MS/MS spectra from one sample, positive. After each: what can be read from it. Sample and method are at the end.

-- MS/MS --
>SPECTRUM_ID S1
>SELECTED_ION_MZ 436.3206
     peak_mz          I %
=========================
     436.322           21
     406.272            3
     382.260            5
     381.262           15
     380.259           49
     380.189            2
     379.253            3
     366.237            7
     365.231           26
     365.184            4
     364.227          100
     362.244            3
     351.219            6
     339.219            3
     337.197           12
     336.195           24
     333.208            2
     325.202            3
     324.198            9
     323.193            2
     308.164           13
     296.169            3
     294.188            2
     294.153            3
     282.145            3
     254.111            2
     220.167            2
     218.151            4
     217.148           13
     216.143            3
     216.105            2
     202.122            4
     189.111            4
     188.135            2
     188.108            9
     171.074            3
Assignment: Candidate ion formulas, none certain: C29H42NO2+ (63% of fragment height). The first would be C29H41NO2 as [M+H]+. If C29H42NO2+: peaks explained: 380.259 C25H34NO2+, 364.227 C24H30NO2+, 336.195 C22H26NO2+, 324.198 C21H26NO2+, 308.164 C20H22NO2+, 188.108 C12H14NO+. Mass differences fit C4H8 to 380.259. Observed at 419 s.

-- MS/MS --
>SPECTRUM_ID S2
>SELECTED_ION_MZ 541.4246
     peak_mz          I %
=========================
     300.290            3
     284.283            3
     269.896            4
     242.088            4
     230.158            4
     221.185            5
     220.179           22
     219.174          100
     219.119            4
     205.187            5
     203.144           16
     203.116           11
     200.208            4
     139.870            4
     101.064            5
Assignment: Best ion formula, uncertain: C35H57O4+. This scan alone may not settle the call. Observed at 419 s.
Peak assignments: 219.174 C15H23O+ | 203.144 C14H19O+

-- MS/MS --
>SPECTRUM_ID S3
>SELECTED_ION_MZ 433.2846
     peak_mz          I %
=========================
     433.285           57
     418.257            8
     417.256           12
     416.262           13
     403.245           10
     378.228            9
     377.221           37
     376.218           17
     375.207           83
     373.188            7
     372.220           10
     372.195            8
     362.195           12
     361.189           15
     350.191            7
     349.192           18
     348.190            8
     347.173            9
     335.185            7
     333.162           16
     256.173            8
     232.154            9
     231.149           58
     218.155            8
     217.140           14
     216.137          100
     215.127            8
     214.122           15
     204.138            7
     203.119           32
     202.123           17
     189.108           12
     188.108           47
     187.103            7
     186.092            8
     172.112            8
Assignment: Ion formula C28H37N2O2+; adduct and structure open. Likely class: Quinolines and derivatives. Observed at 385 s.
Peak assignments: 433.285 precursor | 417.256 C27H33N2O2+ (CH4 lost) | 416.262 C28H34NO2+ (NH3 lost) | 377.221 C24H29N2O2+ (C4H8 lost) | 375.207 C24H27N2O2+ (C4H10 lost) | 361.189 C23H25N2O2+ (C5H12 lost) | 349.192 C22H25N2O2+ (C6H12 lost) | 333.162 C21H21N2O2+ | 231.149 C14H19N2O+ | 218.155 C14H20NO+ | 214.122 C14H16NO+ | 204.138 C13H18NO+ | 203.119 C12H15N2O+ | 202.123 C13H16NO+ | 188.108 C12H14NO+ | 186.092 C12H12NO+ | 172.112 C12H14N+

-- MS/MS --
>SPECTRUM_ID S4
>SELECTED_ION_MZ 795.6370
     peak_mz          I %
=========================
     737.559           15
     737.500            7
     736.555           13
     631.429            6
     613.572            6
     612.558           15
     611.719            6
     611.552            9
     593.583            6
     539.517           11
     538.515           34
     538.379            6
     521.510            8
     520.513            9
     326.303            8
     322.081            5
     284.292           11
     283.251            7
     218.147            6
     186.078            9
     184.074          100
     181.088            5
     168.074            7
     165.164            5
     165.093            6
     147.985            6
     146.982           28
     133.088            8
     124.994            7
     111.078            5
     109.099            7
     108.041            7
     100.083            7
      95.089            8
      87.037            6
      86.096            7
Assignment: Probably SM 41:4;O2, C46H87N2O6P, as [M+H]+. Observed at 391 s.
Peak assignments: 737.559 C42H78N2O6P+ (C4H10 lost) | 520.513 C34H66NO2+ | 184.074 C5H15NO4P+ | 165.164 C12H21+ | 165.093 C10H13O2+ | 86.096 C5H12N+

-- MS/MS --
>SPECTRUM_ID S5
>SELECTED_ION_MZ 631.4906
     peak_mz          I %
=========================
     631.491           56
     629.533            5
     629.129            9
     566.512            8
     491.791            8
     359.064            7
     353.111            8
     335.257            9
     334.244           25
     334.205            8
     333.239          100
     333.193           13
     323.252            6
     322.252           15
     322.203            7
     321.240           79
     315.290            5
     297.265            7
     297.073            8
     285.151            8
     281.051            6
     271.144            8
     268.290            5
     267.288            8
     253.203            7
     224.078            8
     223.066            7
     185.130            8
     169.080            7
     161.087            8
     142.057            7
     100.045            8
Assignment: Best ion formula, uncertain: C37H68NaO6+. Observed at 419 s.
Peak assignments: 631.491 precursor | 333.239 C19H34NaO3+ | 321.240 C18H34NaO3+ | 315.290 C19H39O3+

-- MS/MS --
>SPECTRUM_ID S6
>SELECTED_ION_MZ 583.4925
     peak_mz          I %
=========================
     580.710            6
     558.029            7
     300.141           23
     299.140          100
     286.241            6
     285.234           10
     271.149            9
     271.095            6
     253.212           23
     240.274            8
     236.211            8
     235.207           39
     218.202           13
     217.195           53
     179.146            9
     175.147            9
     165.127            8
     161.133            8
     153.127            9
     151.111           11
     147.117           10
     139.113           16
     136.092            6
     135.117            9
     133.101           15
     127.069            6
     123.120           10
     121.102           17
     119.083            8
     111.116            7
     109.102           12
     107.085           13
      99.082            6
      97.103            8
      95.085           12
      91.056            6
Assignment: Fragments with one fitting formula: 161.133 C12H17+, 147.117 C11H15+, 121.102 C9H13+, 111.116 C8H15+, 109.102 C8H13+, 97.103 C7H13+. Observed at 405 s.

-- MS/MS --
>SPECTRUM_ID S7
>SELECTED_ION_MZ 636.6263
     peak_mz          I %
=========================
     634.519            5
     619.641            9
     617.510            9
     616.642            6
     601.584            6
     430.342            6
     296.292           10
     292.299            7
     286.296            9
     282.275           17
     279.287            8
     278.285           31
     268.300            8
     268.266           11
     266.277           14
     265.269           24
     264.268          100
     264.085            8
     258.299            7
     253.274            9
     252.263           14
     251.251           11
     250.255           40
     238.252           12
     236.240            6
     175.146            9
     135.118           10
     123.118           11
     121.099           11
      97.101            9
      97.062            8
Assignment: Probably Cer 41:1;O2, C41H81NO3, as [M+H]+. Observed at 459 s.
Peak assignments: 292.299 C20H38N+ | 278.285 C19H36N+ | 268.300 C18H38N+ | 268.266 C17H34NO+ | 264.268 C18H34N+ | 250.255 C17H32N+ | 238.252 C16H32N+ | 135.118 C10H15+ | 123.118 C9H15+ | 97.101 C7H13+

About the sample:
Sample origin: Mus musculus
Instrument: impact
Sample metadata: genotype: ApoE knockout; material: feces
Title: ApoE-Knockout Mice Hypoxia Antibiotics
